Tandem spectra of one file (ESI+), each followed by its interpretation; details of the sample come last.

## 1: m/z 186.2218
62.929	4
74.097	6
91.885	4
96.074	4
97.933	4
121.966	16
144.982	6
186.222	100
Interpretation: Tentative composition C12H28N+. Retention 11.8 min.

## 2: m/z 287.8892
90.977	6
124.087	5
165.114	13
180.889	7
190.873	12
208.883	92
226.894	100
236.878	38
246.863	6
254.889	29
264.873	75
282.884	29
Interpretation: Reads as inorganic or metal-containing ion. Retention 12.0 min.

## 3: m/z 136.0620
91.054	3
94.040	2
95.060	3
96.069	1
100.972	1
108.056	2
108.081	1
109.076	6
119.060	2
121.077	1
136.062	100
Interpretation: Ion formula C5H6N5+; adduct and structure open. Retention 11.8 min.

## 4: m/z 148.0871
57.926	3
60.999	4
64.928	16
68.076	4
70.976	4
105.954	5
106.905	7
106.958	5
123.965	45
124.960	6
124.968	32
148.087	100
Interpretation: Tentative composition C8H10N3+. A better scan would help confirm this. Retention 11.7 min.

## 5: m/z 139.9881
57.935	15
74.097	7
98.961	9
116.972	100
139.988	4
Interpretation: Likely nickel adduct ion: NiC4H6N2+. Retention 11.9 min.

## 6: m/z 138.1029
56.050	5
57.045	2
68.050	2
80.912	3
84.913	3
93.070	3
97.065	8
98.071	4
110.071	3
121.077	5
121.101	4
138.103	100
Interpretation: Fragments: 121.077 C7H9N2+, 110.071 C5H8N3+, 98.071 C4H8N3+, 56.050 C3H6N+. Likely formula C7H11N3 ([M+H]+, ion C7H12N3+). Retention 11.7 min.
Candidates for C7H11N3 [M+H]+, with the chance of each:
N-cyclopropyl-5-methyl-1H-imidazol-2-amine, Cc1cnc(NC2CC2)[nH]1 0.07
C=CCn1c(N)cnc1C (in silico) 0.03
not listed 0.90

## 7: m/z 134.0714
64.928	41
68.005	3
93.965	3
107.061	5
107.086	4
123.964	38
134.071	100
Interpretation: Ion formula C7H8N3+; adduct and structure open. Retention 11.1 min.

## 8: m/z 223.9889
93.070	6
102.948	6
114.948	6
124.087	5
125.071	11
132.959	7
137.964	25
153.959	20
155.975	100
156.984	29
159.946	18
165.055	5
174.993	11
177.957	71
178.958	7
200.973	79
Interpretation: Reads as inorganic or metal-containing ion. Retention 11.9 min.

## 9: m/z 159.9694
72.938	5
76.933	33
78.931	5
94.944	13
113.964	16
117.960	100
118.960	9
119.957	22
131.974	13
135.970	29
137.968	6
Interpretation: Reads as inorganic or metal-containing ion. Retention 11.9 min.

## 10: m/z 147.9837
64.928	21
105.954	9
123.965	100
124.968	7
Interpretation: Reads as inorganic or metal-containing ion. Retention 11.1 min.

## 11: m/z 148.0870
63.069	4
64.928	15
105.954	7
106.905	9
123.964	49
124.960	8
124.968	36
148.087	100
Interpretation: Reads as inorganic or metal-containing ion. A better scan would help confirm this. Retention 11.1 min.

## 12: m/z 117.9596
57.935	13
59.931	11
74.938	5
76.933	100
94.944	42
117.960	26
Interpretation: Reads as inorganic or metal-containing ion. Retention 11.9 min.

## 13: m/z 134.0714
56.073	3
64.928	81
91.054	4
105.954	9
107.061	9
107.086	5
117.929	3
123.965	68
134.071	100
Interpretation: Ion formula C7H8N3+; adduct and structure open. Much of the strong signal is not assigned to this ion. Retention 11.7 min.

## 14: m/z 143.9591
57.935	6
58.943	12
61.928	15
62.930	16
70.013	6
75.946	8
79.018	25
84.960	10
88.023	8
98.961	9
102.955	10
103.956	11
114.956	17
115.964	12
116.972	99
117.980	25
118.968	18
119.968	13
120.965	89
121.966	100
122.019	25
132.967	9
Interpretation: Reads as inorganic or metal-containing ion. Retention 11.9 min.

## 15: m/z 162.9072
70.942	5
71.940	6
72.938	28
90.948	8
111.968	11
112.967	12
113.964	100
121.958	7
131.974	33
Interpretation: Reads as inorganic or metal-containing ion. Retention 11.9 min.

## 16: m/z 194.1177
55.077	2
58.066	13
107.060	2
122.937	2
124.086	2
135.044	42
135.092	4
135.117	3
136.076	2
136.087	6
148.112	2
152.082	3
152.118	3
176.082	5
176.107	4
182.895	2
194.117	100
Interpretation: Ion formula C11H16NO2+; adduct and structure open. A better scan would help confirm this. Retention 11.8 min.
Candidates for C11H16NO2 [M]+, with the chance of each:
(4-carboxyphenyl)methyl-trimethylazanium, C[N+](C)(C)Cc1ccc(C(=O)O)cc1 0.37
not listed 0.63

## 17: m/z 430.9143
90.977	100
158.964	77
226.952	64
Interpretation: Likely salt cluster ion: C6H6O12Na7+. Retention 11.8 min.

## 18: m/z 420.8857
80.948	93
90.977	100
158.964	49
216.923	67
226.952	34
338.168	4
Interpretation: Reads as inorganic or metal-containing ion. Retention 11.8 min.

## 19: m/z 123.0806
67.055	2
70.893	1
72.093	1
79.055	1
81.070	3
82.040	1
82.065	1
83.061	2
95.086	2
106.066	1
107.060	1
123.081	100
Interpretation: Likely formula C8H10O ([M+H]+, ion C8H11O+). A better scan would help confirm this. Retention 10.9 min.
Candidates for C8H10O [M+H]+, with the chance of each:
4-methylidene-2-oxatricyclo[3.2.1.01,3]octane, C=C1C2CCC3(C2)OC13 0.07
4-ethenylhexa-1,4-dien-3-one, C=CC(=O)C(C=C)=CC 0.04
1,2,3,5-tetrahydropentalen-2-ol, OC1CC2=CCC=C2C1 0.04
not listed 0.85

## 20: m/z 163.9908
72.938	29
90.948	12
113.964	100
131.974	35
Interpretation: Reads as inorganic or metal-containing ion. Retention 11.9 min.

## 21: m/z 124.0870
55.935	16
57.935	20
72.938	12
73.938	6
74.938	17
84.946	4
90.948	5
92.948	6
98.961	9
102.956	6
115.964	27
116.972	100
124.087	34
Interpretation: Reads as inorganic or metal-containing ion. Retention 11.9 min.

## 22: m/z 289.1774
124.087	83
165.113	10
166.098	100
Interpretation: Likely formula C14H20N6O ([M+H]+, ion C14H21N6O+). A better scan would help confirm this. Retention 11.8 min.

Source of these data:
Source: Pseudomonas psychrophila
Acquired on: Q Exactive
Preparation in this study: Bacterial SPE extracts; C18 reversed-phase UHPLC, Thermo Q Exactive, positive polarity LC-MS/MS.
Sample: method: C18 RP, positive, Q Exactive
Title: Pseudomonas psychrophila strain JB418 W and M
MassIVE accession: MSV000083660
